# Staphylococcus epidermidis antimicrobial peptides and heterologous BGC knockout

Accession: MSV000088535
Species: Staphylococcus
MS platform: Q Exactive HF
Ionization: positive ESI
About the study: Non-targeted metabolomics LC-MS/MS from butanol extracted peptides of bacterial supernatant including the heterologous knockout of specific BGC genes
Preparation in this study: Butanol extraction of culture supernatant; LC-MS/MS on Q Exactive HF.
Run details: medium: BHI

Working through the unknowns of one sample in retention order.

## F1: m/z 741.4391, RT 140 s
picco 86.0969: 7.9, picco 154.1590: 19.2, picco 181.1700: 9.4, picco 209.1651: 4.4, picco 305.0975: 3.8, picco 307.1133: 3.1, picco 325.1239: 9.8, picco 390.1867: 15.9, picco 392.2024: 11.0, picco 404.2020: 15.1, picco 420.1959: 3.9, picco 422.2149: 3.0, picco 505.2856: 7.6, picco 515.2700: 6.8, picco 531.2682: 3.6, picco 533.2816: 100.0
Small ions: 154.1590 C10H20N+, 86.0969 C5H12N+. No confident formula. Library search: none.

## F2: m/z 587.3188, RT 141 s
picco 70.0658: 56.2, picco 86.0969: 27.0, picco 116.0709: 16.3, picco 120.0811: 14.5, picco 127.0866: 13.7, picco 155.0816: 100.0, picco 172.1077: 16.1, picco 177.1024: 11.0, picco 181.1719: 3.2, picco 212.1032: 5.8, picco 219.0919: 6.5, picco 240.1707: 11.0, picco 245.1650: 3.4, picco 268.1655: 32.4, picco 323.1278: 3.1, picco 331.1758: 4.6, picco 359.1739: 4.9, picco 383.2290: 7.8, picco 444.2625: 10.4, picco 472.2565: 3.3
Ion C29H43N6O7+, likely [M+H]+ of C29H42N6O7; structure open. Likely class: Polypeptides. Estimated probability 0.77.
Ranked candidates for C29H42N6O7 [M+H]+: CCC(C)C(NC(=O)CNC(=O)C1CCCN1C(=O)C(Cc1ccccc1)NC(=O)CN)C(=O)N1CCCC1C(=O)O (in silico) 9%; CC(C)CC(NC(=O)CNC(=O)C1CCCN1C(=O)C(Cc1ccccc1)NC(=O)CN)C(=O)N1CCCC1C(=O)O (in silico) 4%; not listed 87%
Annotated peaks: 70.0658 C4H8N+; 86.0969 C5H12N+; 116.0709 C5H10NO2+; 120.0811 C8H10N+; 127.0866 C6H11N2O+; 155.0816 C7H11N2O2+; 172.1077 C7H14N3O2+; 177.1024 C10H13N2O+; 212.1032 C9H14N3O3+; 219.0919 C15H11N2+; 240.1707 C12H22N3O2+; 268.1655 C13H22N3O3+; 331.1758 C16H27O7+; 383.2290 C18H31N4O5+; 444.2625 C23H34N5O4+ (loss of C6H9NO3)

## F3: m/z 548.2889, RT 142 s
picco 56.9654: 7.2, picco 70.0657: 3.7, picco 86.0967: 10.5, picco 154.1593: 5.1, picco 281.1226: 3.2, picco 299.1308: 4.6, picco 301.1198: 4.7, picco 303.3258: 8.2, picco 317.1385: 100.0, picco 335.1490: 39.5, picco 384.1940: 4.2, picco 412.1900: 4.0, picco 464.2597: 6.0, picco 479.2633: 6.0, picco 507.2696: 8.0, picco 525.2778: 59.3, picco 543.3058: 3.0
Small ions: 154.1593 C10H20N+, 86.0967 C5H12N+. No confident formula. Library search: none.

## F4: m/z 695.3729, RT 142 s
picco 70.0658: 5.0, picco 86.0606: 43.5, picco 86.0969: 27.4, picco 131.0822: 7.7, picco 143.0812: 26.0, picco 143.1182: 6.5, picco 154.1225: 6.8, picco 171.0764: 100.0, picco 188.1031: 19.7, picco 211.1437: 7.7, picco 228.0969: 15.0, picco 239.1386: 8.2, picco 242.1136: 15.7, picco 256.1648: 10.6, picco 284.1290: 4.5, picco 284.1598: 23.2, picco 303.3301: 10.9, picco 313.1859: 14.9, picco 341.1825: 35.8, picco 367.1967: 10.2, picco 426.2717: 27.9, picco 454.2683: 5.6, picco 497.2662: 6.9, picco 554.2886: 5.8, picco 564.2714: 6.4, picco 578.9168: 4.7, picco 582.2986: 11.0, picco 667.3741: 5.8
Small ions: 171.0764 C7H11N2O3+, 143.1182 C7H15N2O+, 131.0822 C5H11N2O2+, 86.0969 C5H12N+, 86.0606 C4H8NO+. No confident formula. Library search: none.

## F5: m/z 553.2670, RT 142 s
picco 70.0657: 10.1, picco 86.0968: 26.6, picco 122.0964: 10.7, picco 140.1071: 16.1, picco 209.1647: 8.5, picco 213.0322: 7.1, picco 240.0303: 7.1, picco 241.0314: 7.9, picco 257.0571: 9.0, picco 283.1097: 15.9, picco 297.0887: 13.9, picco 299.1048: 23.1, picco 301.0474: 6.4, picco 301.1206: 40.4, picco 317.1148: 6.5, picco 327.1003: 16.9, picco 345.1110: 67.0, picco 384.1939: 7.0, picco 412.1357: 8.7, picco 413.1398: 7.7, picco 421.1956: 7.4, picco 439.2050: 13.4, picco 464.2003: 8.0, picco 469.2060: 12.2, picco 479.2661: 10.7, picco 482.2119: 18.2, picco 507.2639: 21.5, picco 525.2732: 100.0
Precursor loses CO to 525.2732, CH2O2 to 507.2639. Small ions: 140.1071 C8H14NO+, 122.0964 C8H12N+, 86.0968 C5H12N+, 70.0657 C4H8N+. Candidate ion formulas, none certain: C28H42ClN2O7+, score 0.13; C32H38N2NaO5+, score 0.10. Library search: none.

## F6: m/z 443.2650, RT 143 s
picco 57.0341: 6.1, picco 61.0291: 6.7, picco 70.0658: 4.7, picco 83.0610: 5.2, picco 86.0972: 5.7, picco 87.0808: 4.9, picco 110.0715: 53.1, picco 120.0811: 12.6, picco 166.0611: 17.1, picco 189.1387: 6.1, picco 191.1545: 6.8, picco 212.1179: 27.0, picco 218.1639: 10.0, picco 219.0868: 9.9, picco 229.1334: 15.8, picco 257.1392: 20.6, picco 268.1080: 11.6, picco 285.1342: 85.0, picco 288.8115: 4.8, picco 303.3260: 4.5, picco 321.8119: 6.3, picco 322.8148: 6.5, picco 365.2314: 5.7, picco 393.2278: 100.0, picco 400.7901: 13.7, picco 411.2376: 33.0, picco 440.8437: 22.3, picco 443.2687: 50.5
Ion C24H35N4O4+, likely [M+H]+ of C24H34N4O4; structure open.

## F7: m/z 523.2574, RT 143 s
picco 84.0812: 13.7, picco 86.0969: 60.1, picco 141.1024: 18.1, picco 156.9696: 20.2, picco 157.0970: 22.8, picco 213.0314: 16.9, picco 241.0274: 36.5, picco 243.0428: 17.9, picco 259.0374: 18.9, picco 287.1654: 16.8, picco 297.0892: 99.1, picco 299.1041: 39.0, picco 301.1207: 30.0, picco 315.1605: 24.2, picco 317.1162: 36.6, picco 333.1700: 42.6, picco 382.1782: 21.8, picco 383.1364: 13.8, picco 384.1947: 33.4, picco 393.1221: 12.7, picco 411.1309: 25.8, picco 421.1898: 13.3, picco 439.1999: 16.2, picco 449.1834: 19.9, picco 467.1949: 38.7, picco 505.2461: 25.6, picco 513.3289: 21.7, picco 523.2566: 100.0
Small ions: 141.1024 C7H13N2O+, 86.0969 C5H12N+, 84.0812 C5H10N+. No confident formula. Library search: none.

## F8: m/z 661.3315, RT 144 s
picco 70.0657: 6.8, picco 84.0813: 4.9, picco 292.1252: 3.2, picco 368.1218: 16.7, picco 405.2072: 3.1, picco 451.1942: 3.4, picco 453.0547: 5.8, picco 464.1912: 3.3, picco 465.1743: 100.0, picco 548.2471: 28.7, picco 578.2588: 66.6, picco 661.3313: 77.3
Ion formula probably C33H46N6NaO7+. Estimated probability 0.61.
Annotated peaks: 70.0657 C4H8N+; 84.0813 C5H10N+; 465.1743 C22H26N4NaO6+ (loss of C11H20N2O); 578.2588 C28H37N5NaO7+ (loss of C5H9N); 661.3313 C33H46N6NaO7+ precursor

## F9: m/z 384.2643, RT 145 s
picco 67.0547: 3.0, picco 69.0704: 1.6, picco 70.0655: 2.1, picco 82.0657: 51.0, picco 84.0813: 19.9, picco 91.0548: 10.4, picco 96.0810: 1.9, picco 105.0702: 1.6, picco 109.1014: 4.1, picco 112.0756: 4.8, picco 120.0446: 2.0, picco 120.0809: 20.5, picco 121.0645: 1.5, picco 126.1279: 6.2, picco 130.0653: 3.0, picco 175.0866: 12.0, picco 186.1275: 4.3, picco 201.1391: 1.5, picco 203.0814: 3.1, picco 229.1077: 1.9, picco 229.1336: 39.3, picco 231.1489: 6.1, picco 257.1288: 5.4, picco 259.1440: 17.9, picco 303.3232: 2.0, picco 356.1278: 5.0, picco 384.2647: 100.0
Ion formula probably C23H34N3O2+. Estimated probability 0.53.
Annotated peaks: 67.0547 C5H7+; 70.0655 C4H8N+; 82.0657 C5H8N+; 84.0813 C5H10N+; 91.0548 C7H7+; 109.1014 C8H13+; 112.0756 C6H10NO+; 120.0809 C8H10N+; 126.1279 C8H16N+; 130.0653 C9H8N+; 175.0866 C10H11N2O+; 186.1275 C13H16N+ (loss of C10H18N2O2); 203.0814 C11H11N2O2+ (loss of C12H23N); 229.1336 C14H17N2O+ (loss of C9H17NO); 231.1489 C14H19N2O+ (loss of C9H15NO); 257.1288 C15H17N2O2+ (loss of C8H17N); 259.1440 C15H19N2O2+ (loss of C8H15N); 384.2647 C23H34N3O2+ precursor

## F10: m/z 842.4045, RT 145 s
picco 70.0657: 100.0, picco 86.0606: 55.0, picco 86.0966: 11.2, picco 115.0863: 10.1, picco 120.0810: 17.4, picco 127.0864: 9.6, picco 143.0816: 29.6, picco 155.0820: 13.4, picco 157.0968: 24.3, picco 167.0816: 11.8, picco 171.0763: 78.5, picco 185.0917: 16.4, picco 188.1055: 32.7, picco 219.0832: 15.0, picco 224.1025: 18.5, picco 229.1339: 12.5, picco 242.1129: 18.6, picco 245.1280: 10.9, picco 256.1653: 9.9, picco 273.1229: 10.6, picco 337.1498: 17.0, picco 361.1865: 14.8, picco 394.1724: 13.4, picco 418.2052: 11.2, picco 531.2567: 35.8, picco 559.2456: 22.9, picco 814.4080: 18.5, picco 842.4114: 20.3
Small ions: 167.0816 C8H11N2O2+, 155.0820 C7H11N2O2+, 143.0816 C6H11N2O2+, 120.0810 C8H10N+, 86.0966 C5H12N+, 86.0606 C4H8NO+, 70.0657 C4H8N+. No confident formula. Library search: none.

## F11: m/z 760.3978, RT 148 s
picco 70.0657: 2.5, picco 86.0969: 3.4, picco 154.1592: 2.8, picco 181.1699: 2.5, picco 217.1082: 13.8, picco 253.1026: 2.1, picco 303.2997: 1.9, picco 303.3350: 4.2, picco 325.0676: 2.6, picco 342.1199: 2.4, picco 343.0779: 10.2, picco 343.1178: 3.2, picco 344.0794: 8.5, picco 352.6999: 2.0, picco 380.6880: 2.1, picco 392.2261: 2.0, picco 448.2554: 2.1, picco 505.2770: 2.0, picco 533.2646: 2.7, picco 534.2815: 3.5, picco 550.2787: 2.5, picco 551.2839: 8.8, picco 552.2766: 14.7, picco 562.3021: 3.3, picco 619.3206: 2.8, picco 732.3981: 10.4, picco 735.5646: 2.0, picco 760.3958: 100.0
Small ions: 154.1592 C10H20N+, 86.0969 C5H12N+, 70.0657 C4H8N+. No confident formula. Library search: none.

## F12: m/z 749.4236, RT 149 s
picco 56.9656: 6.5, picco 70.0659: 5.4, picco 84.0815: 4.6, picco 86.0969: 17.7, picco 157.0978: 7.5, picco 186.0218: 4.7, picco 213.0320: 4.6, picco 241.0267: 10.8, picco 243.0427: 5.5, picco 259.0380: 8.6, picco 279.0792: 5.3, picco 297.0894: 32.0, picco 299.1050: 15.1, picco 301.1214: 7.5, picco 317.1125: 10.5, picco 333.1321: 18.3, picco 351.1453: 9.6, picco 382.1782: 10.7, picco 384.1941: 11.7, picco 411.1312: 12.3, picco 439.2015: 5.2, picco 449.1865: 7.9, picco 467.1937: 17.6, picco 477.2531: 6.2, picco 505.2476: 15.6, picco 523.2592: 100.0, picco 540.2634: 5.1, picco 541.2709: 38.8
Small ions: 157.0978 C7H13N2O2+, 86.0969 C5H12N+. No confident formula. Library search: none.

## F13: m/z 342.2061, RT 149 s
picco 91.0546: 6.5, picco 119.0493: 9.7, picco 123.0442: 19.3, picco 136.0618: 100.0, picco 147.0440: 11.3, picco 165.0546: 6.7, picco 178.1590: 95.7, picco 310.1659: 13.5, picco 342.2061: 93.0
Composition C21H28NO3+; not identified further. Estimated probability 0.98.
Annotated peaks: 91.0546 C7H7+; 119.0493 C8H7O+; 123.0442 C7H7O2+; 147.0440 C9H7O2+ (loss of C12H21NO); 165.0546 C9H9O3+ (loss of C12H19N); 178.1590 C12H20N+ (loss of C9H8O3); 342.2061 C21H28NO3+ precursor

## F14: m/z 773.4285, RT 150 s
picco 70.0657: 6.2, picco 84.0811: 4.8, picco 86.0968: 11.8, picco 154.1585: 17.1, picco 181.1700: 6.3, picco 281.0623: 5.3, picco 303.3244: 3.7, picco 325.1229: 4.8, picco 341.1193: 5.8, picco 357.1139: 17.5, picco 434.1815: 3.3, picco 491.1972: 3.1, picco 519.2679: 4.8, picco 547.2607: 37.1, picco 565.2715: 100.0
Small ions: 86.0968 C5H12N+, 70.0657 C4H8N+. No confident formula. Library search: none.

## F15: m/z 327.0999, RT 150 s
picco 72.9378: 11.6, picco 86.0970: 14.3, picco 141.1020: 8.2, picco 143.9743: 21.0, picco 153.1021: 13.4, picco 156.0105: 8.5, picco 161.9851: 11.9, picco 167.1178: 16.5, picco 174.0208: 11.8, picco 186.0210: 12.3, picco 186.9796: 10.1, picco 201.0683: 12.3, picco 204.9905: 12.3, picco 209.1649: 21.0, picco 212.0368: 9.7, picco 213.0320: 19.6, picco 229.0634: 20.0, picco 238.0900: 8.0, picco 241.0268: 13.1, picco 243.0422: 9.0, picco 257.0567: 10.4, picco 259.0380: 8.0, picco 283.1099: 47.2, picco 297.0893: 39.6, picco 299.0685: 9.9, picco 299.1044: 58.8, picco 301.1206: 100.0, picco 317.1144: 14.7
Likely iron adduct ion: FeC13H23N2O4+. Estimated probability 0.86.
